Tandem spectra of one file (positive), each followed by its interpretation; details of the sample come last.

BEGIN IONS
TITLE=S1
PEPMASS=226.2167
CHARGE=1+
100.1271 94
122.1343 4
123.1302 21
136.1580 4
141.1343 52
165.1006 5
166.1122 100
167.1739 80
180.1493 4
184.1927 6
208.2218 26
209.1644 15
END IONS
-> Best ion formula, uncertain: C14H28NO+. A better scan would help confirm this. tR 1532 s.

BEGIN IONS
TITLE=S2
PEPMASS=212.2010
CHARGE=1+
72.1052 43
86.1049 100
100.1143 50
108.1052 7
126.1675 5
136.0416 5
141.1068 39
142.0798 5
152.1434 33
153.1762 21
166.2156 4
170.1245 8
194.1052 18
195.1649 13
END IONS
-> Best ion formula, uncertain: C13H26NO+. Much of the strong signal is not assigned to this ion. tR 1532 s.

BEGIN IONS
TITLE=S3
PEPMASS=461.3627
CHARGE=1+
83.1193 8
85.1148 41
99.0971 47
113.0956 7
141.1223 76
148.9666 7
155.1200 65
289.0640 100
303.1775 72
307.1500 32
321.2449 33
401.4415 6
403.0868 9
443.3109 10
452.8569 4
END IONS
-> Best ion formula, uncertain: C29H49O4+. Much of the strong signal is not assigned to this ion. tR 1537 s.

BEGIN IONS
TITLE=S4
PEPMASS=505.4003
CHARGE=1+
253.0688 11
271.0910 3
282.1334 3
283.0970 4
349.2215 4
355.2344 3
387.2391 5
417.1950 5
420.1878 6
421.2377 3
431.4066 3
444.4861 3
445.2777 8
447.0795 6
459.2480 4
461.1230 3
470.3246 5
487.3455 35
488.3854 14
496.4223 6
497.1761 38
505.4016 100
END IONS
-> Best ion formula, uncertain: C30H53N2O4+. A better scan would help confirm this. tR 1543 s.

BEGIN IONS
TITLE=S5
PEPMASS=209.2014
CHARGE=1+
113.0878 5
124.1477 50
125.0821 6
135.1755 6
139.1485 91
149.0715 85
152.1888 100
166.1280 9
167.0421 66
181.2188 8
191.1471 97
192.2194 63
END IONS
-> Composition C13H25N2+; not identified further. A better scan would help confirm this. tR 1543 s.

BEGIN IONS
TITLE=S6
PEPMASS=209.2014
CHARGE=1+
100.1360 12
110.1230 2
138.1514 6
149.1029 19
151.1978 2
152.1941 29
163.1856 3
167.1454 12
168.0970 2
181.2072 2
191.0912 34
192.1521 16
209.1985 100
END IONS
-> Composition C13H25N2+; not identified further. A better scan would help confirm this. tR 1553 s.

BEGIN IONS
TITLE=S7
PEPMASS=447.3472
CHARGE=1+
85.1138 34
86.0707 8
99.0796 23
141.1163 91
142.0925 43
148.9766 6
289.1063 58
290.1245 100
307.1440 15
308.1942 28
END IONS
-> Best ion formula, uncertain: C28H47O4+. A better scan would help confirm this. Much of the strong signal is not assigned to this ion. tR 1560 s.

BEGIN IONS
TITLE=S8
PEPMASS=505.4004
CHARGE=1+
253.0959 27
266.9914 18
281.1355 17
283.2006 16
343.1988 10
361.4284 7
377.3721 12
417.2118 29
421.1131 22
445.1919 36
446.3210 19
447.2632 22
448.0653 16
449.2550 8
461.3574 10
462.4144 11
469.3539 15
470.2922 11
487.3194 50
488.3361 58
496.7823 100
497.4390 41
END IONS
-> Best ion formula, uncertain: C30H53N2O4+. A better scan would help confirm this. Much of the strong signal is not assigned to this ion. tR 1563 s.

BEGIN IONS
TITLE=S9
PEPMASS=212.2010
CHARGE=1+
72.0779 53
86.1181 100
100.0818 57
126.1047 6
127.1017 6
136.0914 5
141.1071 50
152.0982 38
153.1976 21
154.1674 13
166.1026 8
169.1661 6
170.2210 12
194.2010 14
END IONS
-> Composition C13H26NO+; not identified further. A better scan would help confirm this. Much of the strong signal is not assigned to this ion. tR 1567 s.

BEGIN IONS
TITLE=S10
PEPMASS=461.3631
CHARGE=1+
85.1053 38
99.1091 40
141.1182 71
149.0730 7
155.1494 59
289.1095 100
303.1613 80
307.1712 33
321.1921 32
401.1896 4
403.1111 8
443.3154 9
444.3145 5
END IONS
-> Best ion formula, uncertain: C29H49O4+. Another ion of the same compound would help confirm this. Much of the strong signal is not assigned to this ion. tR 1568 s.

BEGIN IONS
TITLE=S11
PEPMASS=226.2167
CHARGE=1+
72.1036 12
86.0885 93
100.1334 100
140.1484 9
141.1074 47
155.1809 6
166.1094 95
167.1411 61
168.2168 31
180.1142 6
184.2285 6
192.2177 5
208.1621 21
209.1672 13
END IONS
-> Best ion formula, uncertain: C14H28NO+. A better scan would help confirm this. Much of the strong signal is not assigned to this ion. tR 1571 s.

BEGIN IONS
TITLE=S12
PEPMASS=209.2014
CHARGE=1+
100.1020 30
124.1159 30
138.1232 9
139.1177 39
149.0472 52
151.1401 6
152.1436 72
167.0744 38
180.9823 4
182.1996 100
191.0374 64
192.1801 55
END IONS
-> Composition C13H25N2+; not identified further. A better scan would help confirm this. tR 1573 s.

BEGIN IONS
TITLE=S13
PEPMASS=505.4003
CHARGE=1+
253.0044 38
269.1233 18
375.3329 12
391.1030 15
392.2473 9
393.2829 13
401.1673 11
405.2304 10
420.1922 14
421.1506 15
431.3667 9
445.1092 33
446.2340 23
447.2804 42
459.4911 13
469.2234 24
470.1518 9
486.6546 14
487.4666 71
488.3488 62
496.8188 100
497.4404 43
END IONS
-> Best ion formula, uncertain: C30H53N2O4+. A better scan would help confirm this. tR 1574 s.

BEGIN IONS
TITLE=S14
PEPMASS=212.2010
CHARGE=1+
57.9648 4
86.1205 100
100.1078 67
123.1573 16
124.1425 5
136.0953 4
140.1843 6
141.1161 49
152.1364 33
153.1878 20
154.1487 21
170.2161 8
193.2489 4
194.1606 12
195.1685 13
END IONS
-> Best ion formula, uncertain: C13H26NO+. Much of the strong signal is not assigned to this ion. tR 1577 s.

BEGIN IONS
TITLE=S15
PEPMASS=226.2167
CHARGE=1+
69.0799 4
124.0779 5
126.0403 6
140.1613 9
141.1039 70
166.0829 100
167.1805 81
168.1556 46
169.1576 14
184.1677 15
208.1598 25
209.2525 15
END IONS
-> Best ion formula, uncertain: C14H28NO+. A better scan would help confirm this. tR 1582 s.

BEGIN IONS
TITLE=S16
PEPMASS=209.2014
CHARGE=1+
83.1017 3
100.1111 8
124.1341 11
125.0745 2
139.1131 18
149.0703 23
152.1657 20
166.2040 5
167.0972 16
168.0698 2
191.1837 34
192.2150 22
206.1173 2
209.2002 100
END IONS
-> Composition C13H25N2+; not identified further. A better scan would help confirm this. tR 1583 s.

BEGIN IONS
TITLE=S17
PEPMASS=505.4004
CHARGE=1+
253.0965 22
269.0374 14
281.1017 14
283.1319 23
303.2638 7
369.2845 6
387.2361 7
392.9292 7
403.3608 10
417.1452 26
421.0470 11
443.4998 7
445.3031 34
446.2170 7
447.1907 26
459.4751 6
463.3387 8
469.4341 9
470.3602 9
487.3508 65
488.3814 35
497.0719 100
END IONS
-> Best ion formula, uncertain: C30H53N2O4+. A better scan would help confirm this. tR 1593 s.

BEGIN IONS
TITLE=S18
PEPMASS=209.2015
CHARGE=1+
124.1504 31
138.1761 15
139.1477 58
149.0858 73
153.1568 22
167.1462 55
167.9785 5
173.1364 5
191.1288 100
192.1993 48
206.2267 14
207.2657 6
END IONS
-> Best ion formula, uncertain: C13H25N2+. A better scan would help confirm this. tR 1594 s.

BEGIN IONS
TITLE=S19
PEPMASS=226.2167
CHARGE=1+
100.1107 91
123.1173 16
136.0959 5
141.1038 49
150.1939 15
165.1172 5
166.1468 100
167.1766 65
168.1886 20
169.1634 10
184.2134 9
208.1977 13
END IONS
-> Best ion formula, uncertain: C14H28NO+. A better scan would help confirm this. tR 1601 s.

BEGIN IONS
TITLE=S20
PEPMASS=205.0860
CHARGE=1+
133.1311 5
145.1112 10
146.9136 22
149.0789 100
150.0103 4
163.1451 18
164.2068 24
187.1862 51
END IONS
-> Best ion formula, uncertain: C12H13O3+. A better scan would help confirm this. Much of the strong signal is not assigned to this ion. tR 1602 s.

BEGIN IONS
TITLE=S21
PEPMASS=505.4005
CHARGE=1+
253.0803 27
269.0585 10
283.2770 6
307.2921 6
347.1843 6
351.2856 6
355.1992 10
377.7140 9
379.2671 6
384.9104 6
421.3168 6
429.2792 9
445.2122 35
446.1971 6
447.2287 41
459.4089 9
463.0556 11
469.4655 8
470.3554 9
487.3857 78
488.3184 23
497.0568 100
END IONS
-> Best ion formula, uncertain: C30H53N2O4+. A better scan would help confirm this. tR 1603 s.

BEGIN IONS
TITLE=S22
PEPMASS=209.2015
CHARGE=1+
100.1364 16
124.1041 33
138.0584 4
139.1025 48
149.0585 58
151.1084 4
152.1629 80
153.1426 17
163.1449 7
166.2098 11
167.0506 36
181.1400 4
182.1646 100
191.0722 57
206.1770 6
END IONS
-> Best ion formula, uncertain: C13H25N2+. A better scan would help confirm this. tR 1604 s.

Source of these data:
MS platform: LTQ Velos ETD
Run type: pooled QC
Method: LC-MS/MS lipidomics, positive mode
Data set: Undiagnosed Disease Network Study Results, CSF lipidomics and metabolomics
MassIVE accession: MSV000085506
